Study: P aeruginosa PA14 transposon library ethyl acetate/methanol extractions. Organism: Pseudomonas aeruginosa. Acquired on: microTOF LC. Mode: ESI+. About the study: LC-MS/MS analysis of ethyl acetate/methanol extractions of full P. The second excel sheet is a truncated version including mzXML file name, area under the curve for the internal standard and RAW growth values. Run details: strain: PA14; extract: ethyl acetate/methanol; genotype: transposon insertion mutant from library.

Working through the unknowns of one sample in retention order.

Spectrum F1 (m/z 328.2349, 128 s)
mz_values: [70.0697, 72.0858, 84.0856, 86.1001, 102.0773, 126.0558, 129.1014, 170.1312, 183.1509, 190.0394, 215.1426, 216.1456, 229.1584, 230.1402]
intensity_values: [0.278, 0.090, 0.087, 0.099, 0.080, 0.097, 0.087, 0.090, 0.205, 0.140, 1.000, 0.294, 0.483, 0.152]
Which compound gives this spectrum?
Tentative composition C14H34NO7+. This spectrum alone may not be enough to confirm it. Some main peaks are unassigned, so the spectrum may be mixed.

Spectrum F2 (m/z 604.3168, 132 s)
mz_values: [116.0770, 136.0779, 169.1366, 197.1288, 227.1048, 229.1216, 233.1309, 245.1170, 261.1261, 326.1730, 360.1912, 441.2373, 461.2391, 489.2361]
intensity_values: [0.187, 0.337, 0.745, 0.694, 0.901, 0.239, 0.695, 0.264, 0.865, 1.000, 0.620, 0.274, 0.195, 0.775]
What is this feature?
Tentative composition C29H43N6O8+. The selected precursor is its M+1 isotope peak. Confidence 0.72.

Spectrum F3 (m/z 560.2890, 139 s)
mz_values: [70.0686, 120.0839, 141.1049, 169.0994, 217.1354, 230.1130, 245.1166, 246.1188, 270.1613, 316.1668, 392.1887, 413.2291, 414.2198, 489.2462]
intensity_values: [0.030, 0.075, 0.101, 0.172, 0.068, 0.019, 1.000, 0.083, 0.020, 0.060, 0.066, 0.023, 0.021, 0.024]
annotation: [null, null, null, "C13H13+", "C13H17N2O+", null, "C15H17O3+", null, null, null, "C17H30NO9+", null, null, null]
Which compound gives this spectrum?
Tentative composition C24H42N5O10+. This scan alone may not settle the call. Confidence 0.68.
Candidates for C24H41N5O10 [M+H]+, with the chance of each: CCC(C)C(NC(=O)C(CCC(=O)O)NC(=O)C(N)C(C)O)C(=O)N1CCCC1C(=O)NC(C(=O)O)C(C)O (in silico), p=0.08 | CC(C)CC(NC(=O)C(CCC(=O)O)NC(=O)C(N)C(C)O)C(=O)N1CCCC1C(=O)NC(C(=O)O)C(C)O (in silico), p=0.05 | not listed, p=0.87

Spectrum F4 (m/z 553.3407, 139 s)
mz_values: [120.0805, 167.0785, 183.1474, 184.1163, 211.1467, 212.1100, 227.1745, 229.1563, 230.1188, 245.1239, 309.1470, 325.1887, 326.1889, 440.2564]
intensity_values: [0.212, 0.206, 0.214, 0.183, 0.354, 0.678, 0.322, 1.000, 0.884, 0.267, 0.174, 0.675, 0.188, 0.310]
annotation: ["C8H10N+", null, null, null, "C16H19+", null, "C12H23N2O2+", null, "C14H16NO2+", "C9H17N4O4+", "C15H21N2O5+", "C15H25N4O4+", "C12H28N3O7+", "C25H34N3O4+"]
What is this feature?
C26H45N6O7+; most likely C26H44N6O7 as [M+H]+. No structure assigned. This scan alone may not settle the call. Confidence 0.83.
Candidates for C26H44N6O7 [M+H]+, with the chance of each: CC(C)CC(N)C(=O)N1CCCC1C(=O)NC(C(=O)N1CCCC1C(=O)NC(CCC(N)=O)C(=O)O)C(C)C, p=0.30 | CCC(C)C(N)C(=O)N1CCCC1C(=O)NC(C(=O)N1CCCC1C(=O)NC(CCC(N)=O)C(=O)O)C(C)C (in silico), p=0.06 | not listed, p=0.64

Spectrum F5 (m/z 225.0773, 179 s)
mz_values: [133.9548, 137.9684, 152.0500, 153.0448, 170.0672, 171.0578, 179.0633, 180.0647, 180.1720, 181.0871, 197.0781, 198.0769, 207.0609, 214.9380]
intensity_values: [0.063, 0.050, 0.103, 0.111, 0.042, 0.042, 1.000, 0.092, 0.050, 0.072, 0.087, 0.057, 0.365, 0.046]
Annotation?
Tentative composition C12H9N4O+. Some main peaks are unassigned, so the spectrum may be mixed.

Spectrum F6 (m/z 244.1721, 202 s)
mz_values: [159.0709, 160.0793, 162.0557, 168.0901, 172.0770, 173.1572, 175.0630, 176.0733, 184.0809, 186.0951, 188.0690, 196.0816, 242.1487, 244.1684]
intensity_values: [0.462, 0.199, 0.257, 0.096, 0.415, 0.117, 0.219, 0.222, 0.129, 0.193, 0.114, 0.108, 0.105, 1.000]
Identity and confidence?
Tentative composition C16H22NO+. This scan alone may not settle the call. Some main peaks are unassigned, so the spectrum may be mixed.

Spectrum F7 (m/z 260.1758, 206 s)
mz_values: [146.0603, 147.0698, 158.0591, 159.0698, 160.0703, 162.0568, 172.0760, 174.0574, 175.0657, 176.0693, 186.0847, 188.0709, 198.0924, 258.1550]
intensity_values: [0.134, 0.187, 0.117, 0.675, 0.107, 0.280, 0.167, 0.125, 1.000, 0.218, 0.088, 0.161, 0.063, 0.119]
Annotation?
Probably not a sample metabolite as such: calcium adduct ion, CaC15H26N+. Confidence 0.82.

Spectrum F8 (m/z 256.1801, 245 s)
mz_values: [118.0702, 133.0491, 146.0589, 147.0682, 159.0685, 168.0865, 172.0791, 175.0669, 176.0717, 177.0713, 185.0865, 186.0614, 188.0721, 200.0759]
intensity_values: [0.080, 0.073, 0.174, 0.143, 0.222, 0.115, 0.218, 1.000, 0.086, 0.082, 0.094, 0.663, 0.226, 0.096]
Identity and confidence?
Probably not a sample metabolite as such: calcium adduct ion, CaC12H28N2O+. Confidence 0.80.

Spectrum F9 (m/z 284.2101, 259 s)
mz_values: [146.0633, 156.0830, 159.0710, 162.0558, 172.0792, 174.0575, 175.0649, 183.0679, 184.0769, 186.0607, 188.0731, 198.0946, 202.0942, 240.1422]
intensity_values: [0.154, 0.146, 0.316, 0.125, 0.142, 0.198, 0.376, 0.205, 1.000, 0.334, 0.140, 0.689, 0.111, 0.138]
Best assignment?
Probably not a sample metabolite as such: calcium adduct ion, CaC14H32N2O+. This scan alone may not settle the call. Confidence 0.90.

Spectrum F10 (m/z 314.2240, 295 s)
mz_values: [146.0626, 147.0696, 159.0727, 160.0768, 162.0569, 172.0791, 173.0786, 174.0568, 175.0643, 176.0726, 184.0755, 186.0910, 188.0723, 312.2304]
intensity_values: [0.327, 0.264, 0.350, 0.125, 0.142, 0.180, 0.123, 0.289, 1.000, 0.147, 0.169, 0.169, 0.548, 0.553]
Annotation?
Probably not a sample metabolite as such: magnesium adduct ion, MgC16H31N2ONa+. Confidence 0.61.

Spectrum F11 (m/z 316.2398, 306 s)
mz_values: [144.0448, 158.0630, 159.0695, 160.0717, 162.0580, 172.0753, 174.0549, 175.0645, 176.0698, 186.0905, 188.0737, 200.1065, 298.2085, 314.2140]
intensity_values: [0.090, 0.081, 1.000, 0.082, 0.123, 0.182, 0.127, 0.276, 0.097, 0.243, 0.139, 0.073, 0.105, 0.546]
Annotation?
Probably not a sample metabolite as such: calcium adduct ion, CaC15H36N2O2+. This scan alone may not settle the call. Confidence 0.76.

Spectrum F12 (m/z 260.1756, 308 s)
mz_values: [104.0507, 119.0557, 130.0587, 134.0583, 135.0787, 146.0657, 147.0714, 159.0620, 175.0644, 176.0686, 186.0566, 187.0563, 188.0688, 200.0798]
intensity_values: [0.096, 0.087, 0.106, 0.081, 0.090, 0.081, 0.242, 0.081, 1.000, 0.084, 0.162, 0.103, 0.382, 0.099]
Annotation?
Probably not a sample metabolite as such: calcium adduct ion, CaC11H28N2O2+. Confidence 0.64.

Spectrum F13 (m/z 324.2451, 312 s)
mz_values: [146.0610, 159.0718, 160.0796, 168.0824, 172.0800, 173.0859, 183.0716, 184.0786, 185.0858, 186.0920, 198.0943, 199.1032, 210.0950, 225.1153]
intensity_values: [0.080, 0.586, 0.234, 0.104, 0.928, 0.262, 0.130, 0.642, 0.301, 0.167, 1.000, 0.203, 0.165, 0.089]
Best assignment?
Probably not a sample metabolite as such: calcium adduct ion, CaC17H36N2O+. Confidence 0.70.

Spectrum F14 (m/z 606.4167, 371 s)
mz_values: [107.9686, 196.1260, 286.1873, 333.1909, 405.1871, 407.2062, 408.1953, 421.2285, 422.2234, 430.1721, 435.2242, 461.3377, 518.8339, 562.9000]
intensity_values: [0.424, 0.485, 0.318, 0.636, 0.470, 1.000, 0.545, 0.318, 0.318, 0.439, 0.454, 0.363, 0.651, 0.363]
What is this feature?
Tentative composition C33H61KNO6+. This ion alone may not settle the call.

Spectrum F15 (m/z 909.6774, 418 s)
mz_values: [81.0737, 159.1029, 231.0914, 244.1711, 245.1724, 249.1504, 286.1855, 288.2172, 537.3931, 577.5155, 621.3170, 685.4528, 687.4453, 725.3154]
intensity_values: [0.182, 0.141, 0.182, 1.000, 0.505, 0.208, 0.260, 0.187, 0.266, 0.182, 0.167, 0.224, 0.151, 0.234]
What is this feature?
Tentative composition C52H93O12+. This ion alone may not settle the call.

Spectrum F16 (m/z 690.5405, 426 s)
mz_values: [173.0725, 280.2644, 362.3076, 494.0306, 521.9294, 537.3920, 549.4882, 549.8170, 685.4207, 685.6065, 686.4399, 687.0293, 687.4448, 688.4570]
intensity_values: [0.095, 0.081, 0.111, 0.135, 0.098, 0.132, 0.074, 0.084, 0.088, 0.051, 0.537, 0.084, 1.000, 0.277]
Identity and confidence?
Tentative composition C38H77NO7P+. This scan alone may not settle the call.
